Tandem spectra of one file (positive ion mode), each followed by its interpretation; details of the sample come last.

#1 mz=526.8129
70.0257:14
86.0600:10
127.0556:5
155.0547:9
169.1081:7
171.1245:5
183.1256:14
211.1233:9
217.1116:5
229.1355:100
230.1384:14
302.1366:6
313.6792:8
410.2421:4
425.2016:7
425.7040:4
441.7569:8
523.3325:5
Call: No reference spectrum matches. No formula scored well. Low-mass fragments fit 169.1081 C7H13N4O+, 86.0600 C4H8NO+. Elutes at 3.2 min.

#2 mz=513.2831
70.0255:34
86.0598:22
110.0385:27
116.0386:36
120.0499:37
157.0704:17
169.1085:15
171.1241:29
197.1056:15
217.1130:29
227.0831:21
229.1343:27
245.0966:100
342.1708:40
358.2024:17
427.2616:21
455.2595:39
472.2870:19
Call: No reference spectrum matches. No formula scored well. Low-mass fragments fit 86.0598 C4H8NO+. Elutes at 3.2 min.

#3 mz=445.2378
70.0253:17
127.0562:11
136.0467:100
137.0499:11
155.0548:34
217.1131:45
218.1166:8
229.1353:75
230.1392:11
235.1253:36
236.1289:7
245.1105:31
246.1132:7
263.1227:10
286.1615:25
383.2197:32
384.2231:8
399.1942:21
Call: Probably not a sample metabolite as such: magnesium adduct ion, MgC17H38N2O8Na+. Confidence 0.53. Elutes at 3.3 min.

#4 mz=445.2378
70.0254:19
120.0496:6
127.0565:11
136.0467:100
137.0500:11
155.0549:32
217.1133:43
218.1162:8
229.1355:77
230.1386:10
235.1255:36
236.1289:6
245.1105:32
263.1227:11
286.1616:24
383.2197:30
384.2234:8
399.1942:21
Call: Probably not a sample metabolite as such: magnesium adduct ion, MgC17H38N2O8Na+. Confidence 0.53. Elutes at 3.3 min.

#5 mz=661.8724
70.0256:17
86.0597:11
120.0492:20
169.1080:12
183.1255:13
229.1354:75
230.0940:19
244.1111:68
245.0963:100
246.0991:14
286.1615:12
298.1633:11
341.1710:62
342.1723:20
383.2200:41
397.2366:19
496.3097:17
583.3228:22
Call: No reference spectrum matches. No formula scored well. Low-mass fragments fit 169.1080 C7H13N4O+, 86.0597 C4H8NO+. Elutes at 3.4 min.

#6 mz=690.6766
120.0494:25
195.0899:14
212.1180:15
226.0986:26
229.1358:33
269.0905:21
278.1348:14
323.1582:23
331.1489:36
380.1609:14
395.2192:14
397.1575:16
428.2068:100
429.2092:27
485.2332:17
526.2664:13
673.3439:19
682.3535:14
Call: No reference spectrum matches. No formula scored well. Elutes at 3.8 min.

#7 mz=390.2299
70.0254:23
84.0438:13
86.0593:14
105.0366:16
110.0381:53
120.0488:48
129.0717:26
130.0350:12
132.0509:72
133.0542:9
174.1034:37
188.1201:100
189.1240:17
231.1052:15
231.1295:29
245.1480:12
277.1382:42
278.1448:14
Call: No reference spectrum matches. No formula scored well. Low-mass fragments fit 86.0593 C4H8NO+, 84.0438 C4H6NO+. Elutes at 3.9 min.

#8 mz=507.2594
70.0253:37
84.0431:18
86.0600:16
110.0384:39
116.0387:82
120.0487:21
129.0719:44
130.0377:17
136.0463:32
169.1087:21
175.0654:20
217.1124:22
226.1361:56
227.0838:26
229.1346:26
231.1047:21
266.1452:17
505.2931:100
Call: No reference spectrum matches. No formula scored well. Low-mass fragments fit 86.0600 C4H8NO+. Elutes at 3.9 min.

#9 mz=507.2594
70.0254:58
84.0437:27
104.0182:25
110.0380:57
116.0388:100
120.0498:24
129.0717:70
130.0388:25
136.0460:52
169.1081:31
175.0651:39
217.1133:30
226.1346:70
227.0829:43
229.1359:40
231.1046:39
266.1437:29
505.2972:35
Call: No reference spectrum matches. No formula scored well. Low-mass fragments fit 169.1081 C7H13N4O+, 84.0437 C4H6NO+. Commonly read as 84.0437 (glutamate or glutamine fragment), though other structures fit. Elutes at 3.9 min.

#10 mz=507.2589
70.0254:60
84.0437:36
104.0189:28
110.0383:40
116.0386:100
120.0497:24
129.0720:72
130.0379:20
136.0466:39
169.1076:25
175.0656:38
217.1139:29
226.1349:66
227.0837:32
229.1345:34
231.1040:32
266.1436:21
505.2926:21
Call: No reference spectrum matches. No formula scored well. Low-mass fragments fit 169.1076 C7H13N4O+, 84.0437 C4H6NO+. Commonly read as 84.0437 (glutamate or glutamine fragment), though other structures fit. Elutes at 3.9 min.

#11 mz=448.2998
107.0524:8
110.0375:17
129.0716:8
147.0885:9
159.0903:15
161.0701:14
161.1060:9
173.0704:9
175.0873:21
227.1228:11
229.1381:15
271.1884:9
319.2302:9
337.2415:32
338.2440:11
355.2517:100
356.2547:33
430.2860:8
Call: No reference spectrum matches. No formula scored well. Elutes at 4.0 min.

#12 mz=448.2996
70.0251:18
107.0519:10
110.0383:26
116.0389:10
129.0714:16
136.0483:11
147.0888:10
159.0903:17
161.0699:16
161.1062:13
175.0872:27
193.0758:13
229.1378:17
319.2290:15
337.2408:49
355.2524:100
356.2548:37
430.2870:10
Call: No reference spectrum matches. Formula candidates: C25H42N3O2S+, score 0.19. Elutes at 4.0 min.

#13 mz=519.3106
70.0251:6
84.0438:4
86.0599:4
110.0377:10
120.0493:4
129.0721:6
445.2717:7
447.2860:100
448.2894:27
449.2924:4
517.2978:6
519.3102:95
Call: Best ion formula, uncertain: C31H44NaO5+. This scan alone may not settle the call. Confidence 0.70. Elutes at 4.0 min.
Fragment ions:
  447.2860 = C28H40NaO3+ (C3H4O2 lost)
  519.3102 = C31H44NaO5+ precursor

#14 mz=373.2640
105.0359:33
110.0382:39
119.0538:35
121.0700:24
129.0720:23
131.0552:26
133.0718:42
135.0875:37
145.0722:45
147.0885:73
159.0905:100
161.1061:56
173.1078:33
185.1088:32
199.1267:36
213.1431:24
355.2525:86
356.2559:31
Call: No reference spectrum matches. No formula scored well. Precursor loses H2O to 355.2525. Elutes at 4.0 min.

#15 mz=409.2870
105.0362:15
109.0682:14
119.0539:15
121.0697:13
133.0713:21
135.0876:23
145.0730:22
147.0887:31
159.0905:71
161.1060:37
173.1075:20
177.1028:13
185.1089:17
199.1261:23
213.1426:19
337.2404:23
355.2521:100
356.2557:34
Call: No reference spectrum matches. No formula scored well. Low-mass fragments fit 173.1075 C11H13N2+. Elutes at 4.0 min.

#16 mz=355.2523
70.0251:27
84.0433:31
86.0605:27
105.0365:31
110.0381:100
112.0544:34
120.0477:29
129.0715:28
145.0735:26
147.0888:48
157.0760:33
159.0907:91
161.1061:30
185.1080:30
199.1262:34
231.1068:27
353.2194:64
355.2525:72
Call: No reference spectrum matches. No formula scored well. Low-mass fragments fit 86.0605 C4H8NO+. Elutes at 4.1 min.

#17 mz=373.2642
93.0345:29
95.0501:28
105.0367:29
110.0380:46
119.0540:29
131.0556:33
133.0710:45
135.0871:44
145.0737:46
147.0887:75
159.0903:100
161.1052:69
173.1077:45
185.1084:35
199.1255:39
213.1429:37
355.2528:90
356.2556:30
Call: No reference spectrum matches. No formula scored well. Precursor loses H2O to 355.2528. Low-mass fragments fit 173.1077 C11H13N2+. Elutes at 4.1 min.

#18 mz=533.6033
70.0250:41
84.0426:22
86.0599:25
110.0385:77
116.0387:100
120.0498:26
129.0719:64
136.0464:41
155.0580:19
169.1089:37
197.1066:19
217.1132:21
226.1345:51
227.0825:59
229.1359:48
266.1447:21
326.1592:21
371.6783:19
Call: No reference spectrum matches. No formula scored well. Low-mass fragments fit 86.0599 C4H8NO+. Elutes at 4.1 min.

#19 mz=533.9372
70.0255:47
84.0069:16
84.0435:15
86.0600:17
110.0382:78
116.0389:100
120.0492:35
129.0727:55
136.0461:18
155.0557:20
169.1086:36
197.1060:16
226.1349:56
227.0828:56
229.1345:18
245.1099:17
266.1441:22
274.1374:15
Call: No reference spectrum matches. No formula scored well. Low-mass fragments fit 86.0600 C4H8NO+. Elutes at 4.1 min.

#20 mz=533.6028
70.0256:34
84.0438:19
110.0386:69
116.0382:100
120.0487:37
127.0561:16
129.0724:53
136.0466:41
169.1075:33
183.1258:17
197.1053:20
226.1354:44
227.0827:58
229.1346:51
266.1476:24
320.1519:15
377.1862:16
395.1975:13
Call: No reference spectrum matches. No formula scored well. Low-mass fragments fit 169.1075 C7H13N4O+, 84.0438 C4H6NO+. Commonly read as 84.0438 (glutamate or glutamine fragment), though other structures fit. Elutes at 4.1 min.

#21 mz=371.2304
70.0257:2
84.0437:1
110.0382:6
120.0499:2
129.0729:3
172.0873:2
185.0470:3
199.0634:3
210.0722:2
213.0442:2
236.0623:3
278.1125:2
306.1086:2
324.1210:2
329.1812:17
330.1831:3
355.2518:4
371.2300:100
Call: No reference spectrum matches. No formula scored well. Low-mass fragments fit 84.0437 C4H6NO+. Elutes at 4.1 min.

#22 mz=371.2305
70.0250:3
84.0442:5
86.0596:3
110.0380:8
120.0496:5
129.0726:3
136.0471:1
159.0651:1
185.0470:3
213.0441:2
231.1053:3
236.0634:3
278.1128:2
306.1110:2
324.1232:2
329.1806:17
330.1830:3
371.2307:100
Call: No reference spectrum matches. No formula scored well. Low-mass fragments fit 86.0596 C4H8NO+, 84.0442 C4H6NO+. Commonly read as 84.0442 (glutamate or glutamine fragment), though other structures fit. Elutes at 4.2 min.

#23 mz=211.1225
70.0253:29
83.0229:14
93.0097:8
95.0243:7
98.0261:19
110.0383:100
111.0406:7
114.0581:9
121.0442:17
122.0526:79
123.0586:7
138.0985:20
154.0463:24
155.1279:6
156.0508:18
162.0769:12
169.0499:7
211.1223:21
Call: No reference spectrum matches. No formula scored well. Elutes at 4.2 min.

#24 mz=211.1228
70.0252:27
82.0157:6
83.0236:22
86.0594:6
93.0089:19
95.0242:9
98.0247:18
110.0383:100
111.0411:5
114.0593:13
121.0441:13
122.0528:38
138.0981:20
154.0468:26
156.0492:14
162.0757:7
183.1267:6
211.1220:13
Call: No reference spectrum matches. No formula scored well. Elutes at 4.2 min.

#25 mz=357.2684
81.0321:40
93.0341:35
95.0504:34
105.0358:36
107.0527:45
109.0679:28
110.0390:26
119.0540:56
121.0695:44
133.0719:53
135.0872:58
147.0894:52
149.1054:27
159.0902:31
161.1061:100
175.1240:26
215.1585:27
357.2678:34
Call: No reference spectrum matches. No formula scored well. Low-mass fragments fit 93.0341 C6H5O+. Elutes at 4.2 min.

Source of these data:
Source: Paenibacillus
Instrument: impact HD
Time: 48 h
Material: bacterial culture extract
Medium: BHI
Dataset: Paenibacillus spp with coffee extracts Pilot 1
Keywords: Paenibacillus, Coffee
Accession: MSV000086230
